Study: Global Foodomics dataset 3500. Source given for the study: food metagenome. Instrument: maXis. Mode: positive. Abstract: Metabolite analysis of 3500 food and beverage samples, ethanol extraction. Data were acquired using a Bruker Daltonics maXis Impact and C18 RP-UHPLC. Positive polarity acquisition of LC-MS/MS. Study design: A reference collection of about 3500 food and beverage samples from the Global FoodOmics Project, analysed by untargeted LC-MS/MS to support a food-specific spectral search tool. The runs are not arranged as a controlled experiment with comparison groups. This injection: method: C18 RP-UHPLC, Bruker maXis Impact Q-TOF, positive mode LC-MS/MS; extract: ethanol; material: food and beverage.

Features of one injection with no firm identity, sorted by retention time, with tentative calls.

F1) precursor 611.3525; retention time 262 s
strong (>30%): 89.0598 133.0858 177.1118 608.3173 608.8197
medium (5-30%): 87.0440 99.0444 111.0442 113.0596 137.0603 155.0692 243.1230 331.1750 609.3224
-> Fragments with one fitting formula: 133.0858 C6H13O3+, 113.0596 C6H9O2+, 111.0442 C6H7O2+, 89.0598 C4H9O2+, 87.0440 C4H7O2+.

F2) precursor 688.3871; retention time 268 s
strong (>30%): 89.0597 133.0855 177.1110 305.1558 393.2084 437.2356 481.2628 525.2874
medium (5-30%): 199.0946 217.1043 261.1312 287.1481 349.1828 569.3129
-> Fragments with one fitting formula: 133.0855 C6H13O3+, 89.0597 C4H9O2+.

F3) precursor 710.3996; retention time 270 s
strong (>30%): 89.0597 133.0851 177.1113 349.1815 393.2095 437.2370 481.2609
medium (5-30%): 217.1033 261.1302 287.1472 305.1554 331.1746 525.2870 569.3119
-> Fragments with one fitting formula: 89.0597 C4H9O2+.

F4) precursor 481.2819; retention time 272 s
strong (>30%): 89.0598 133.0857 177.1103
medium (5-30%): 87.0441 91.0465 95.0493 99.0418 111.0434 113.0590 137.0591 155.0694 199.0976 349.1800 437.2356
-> Fragments with one fitting formula: 155.0694 C8H11O3+, 133.0857 C6H13O3+, 113.0590 C6H9O2+, 111.0434 C6H7O2+, 95.0493 C6H7O+, 89.0598 C4H9O2+, 87.0441 C4H7O2+.

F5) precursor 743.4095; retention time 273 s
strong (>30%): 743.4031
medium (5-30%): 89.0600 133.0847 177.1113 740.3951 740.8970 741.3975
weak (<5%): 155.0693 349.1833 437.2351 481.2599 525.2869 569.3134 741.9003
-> Fragments with one fitting formula: 89.0600 C4H9O2+.

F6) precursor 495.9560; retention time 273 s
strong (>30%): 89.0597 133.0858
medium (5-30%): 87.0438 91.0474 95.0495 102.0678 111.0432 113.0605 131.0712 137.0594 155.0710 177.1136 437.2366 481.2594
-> Fragments with one fitting formula: 133.0858 C6H13O3+, 89.0597 C4H9O2+, 87.0438 C4H7O2+.

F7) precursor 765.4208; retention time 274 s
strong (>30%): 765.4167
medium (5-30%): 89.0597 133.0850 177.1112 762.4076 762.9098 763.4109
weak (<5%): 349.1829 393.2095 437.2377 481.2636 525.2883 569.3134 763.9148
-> Fragments with one fitting formula: 89.0597 C4H9O2+.

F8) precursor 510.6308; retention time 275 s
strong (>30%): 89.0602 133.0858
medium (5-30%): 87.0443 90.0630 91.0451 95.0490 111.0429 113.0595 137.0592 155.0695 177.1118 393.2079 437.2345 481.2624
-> Fragments with one fitting formula: 155.0695 C8H11O3+, 133.0858 C6H13O3+, 113.0595 C6H9O2+, 95.0490 C6H7O+, 87.0443 C4H7O2+.

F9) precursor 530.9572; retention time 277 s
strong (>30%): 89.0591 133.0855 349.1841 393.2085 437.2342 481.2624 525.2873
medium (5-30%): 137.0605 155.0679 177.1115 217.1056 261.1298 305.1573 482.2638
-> Fragments with one fitting formula: 133.0855 C6H13O3+, 89.0591 C4H9O2+.

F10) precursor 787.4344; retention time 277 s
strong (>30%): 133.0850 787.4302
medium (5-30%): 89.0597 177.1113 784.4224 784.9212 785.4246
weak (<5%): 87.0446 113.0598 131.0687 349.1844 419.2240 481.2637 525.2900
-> Fragments with one fitting formula: 113.0598 C6H9O2+, 89.0597 C4H9O2+.

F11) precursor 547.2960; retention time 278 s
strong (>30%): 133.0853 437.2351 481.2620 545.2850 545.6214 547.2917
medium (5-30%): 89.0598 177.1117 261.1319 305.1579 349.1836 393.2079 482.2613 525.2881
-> Fragments with one fitting formula: 133.0853 C6H13O3+, 89.0598 C4H9O2+.

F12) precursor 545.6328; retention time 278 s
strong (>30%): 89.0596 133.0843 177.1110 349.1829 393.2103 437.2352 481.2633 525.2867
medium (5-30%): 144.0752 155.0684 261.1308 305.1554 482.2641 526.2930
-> Fragments with one fitting formula: 89.0596 C4H9O2+.

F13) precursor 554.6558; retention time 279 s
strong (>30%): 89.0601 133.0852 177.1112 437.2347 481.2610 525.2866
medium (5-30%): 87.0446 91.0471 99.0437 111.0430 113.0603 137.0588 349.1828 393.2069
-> Fragments with one fitting formula: 133.0852 C6H13O3+, 99.0437 C5H7O2+, 89.0601 C4H9O2+.

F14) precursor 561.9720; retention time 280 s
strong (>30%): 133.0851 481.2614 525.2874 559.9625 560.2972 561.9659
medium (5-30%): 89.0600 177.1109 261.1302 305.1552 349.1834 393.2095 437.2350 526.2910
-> Fragments with one fitting formula: 89.0600 C4H9O2+.

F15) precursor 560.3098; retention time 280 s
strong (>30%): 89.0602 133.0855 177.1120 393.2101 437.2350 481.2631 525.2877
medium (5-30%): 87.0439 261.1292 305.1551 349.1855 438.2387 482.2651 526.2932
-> Fragments with one fitting formula: 133.0855 C6H13O3+, 87.0439 C4H7O2+.

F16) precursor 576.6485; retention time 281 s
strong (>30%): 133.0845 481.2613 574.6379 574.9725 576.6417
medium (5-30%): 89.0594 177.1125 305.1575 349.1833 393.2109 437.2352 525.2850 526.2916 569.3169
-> Fragments with one fitting formula: 89.0594 C4H9O2+.

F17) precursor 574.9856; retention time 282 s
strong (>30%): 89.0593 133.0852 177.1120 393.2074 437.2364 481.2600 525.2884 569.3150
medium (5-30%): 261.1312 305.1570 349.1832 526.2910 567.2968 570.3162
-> Fragments with one fitting formula: 133.0852 C6H13O3+, 89.0593 C4H9O2+.

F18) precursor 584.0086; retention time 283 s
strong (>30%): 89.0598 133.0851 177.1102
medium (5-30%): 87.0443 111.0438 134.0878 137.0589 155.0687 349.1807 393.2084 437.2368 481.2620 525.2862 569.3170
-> Fragments with one fitting formula: 111.0438 C6H7O2+, 89.0598 C4H9O2+, 87.0443 C4H7O2+.

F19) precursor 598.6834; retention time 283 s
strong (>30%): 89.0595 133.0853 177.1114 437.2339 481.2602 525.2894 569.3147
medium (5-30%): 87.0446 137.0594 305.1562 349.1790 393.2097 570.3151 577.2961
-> Fragments with one fitting formula: 137.0594 C8H9O2+, 133.0853 C6H13O3+, 89.0595 C4H9O2+.

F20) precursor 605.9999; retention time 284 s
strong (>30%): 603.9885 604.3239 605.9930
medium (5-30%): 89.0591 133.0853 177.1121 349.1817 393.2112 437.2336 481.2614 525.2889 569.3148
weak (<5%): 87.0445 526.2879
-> Fragments with one fitting formula: 133.0853 C6H13O3+, 89.0591 C4H9O2+.

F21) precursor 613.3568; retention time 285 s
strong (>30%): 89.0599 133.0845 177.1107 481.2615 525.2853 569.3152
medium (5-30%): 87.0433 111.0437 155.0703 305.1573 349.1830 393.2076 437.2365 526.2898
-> Fragments with one fitting formula: 155.0703 C8H11O3+, 111.0437 C6H7O2+, 89.0599 C4H9O2+, 87.0433 C4H7O2+.

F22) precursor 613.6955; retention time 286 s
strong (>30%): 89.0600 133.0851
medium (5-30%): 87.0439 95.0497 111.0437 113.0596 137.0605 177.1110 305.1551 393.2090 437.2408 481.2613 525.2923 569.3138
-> Fragments with one fitting formula: 113.0596 C6H9O2+, 111.0437 C6H7O2+, 89.0600 C4H9O2+, 87.0439 C4H7O2+.

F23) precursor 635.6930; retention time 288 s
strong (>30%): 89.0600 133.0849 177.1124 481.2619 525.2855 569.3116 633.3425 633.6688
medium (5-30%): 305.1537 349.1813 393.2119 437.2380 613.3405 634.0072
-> Fragments with one fitting formula: 89.0600 C4H9O2+.

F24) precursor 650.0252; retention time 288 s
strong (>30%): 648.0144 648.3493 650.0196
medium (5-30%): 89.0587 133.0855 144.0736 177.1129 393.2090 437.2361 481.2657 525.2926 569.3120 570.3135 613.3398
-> Fragments with one fitting formula: 133.0855 C6H13O3+.

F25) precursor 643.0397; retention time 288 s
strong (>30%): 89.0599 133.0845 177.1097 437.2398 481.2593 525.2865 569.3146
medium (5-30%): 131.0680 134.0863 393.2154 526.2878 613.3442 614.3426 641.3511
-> Fragments with one fitting formula: 89.0599 C4H9O2+.

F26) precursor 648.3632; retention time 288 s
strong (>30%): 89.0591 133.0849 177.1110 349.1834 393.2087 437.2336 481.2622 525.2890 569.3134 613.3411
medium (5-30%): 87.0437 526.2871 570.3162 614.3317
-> Fragments with one fitting formula: 89.0591 C4H9O2+, 87.0437 C4H7O2+.

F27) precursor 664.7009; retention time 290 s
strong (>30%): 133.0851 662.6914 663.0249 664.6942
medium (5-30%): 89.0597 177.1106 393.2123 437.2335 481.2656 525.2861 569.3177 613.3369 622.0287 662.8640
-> Fragments with one fitting formula: 133.0851 C6H13O3+, 89.0597 C4H9O2+.

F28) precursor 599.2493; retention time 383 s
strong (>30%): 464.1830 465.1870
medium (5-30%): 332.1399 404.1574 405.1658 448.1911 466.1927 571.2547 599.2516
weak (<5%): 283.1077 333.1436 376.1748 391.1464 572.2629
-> Tentative formulas, best first: C30H41ClN2NaO7+, score 0.11.

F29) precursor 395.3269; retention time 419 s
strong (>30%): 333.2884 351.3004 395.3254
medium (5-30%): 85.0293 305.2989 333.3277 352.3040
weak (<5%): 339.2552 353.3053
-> Tentative formulas, best first: C23H43N2O3+, score 0.44.

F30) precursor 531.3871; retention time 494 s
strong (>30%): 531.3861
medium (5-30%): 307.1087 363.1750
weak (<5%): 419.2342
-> Ion formula probably C27H56NaO8+. This ion alone may not settle the call.

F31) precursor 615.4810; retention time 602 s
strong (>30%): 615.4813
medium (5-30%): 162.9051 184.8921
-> Ion formula probably C39H65O5+. What was isolated is the M+2 isotope of that ion.
